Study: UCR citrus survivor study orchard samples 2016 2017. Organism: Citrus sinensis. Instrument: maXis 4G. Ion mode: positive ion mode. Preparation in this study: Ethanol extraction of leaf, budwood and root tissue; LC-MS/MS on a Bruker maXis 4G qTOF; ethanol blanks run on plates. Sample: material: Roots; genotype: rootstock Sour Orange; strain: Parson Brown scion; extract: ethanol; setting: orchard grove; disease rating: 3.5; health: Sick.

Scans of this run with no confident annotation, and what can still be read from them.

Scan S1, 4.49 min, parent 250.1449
107.0491=16 (C7H7O+),
131.0333=6,
134.0597=19 (C8H8NO+),
135.0718=19,
158.0705=9,
166.0876=100 (C9H12NO2+),
167.0920=7,
173.0945=14,
190.0910=26,
191.0908=8,
215.9935=7,
231.1018=9,
232.1338=41 (C14H18NO2+),
233.1340=11
Annotation: Best ion formula, uncertain: C14H20NO3+. A better scan would help confirm this. (p = 0.89)

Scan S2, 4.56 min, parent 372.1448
214.0527=5,
228.0674=6 (C13H10NO3+),
256.0612=14 (C14H10NO4+),
257.0669=6,
281.0733=10,
284.0486=4,
286.0719=15 (C15H12NO5+),
287.0739=7,
296.0927=10 (C17H14NO4+),
300.0889=33 (C16H14NO5+),
347.0383=5,
349.0455=6,
365.0559=14,
372.1449=100 (C20H22NO6+ precursor)
Annotation: Best ion formula, uncertain: C20H22NO6+. Class: Quinolines and derivatives. (p = 0.60).
Possible structures for C20H21NO6 [M+H]+ (probability): COc1c(O)c2c(c3c(=O)c4cccc(O)c4n(C)c13)OC(C)(C)C(O)C2 (0.29) | other (0.71)

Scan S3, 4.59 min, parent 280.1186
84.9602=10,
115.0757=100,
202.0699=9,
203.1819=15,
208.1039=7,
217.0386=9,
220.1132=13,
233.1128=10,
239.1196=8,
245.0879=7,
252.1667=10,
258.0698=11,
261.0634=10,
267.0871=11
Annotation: Tentative formulas, best first: C14H18NO5+ (40% of fragment height). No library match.

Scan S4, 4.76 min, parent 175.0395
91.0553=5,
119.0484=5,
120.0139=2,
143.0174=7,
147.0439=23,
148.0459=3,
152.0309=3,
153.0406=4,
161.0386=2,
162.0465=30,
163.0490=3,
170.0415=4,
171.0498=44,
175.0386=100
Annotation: Best ion formula, uncertain: C10H7O3+.

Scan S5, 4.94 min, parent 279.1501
105.0321=6,
106.0383=6,
144.0810=100 (C10H10N+),
157.1045=4,
205.0572=4,
207.0279=5,
220.8866=4,
239.1163=5,
249.0624=10,
250.8843=4,
251.0894=6,
254.9655=4,
265.0439=7,
266.0626=5
Annotation: Likely formula C18H18N2O ([M+H]+, ion C18H19N2O+). A better scan would help confirm this. (p = 0.75).
Possible structures for C18H18N2O [M+H]+ (probability): N-[2-(1H-indol-3-yl)ethyl]-2-phenylacetamide, O=C(Cc1ccccc1)NCCc1c[nH]c2ccccc12 (0.15) | other (0.85)

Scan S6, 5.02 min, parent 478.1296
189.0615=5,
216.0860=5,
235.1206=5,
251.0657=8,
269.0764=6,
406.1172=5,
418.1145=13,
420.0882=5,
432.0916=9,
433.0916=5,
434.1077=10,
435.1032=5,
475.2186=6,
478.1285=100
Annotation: Losses from the precursor: C2H6O to 432.0916. Formula: undetermined. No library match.

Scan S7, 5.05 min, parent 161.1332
78.0480=5,
81.0684=20,
105.0707=9 (C8H9+),
106.0674=5,
116.9600=5,
119.0857=16 (C9H11+),
125.9862=4,
129.0689=4,
133.0799=5,
133.1025=32 (C10H13+),
134.0824=4,
144.0057=3,
152.0310=4,
161.1329=100 (C12H17+ precursor)
Annotation: Best ion formula, uncertain: C12H17+. (p = 0.90)

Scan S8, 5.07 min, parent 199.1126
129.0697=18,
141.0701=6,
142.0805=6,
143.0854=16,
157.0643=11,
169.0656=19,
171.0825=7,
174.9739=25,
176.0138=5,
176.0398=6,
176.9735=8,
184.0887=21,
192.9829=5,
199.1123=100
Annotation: The ion is C14H15O+. A better scan would help confirm this.
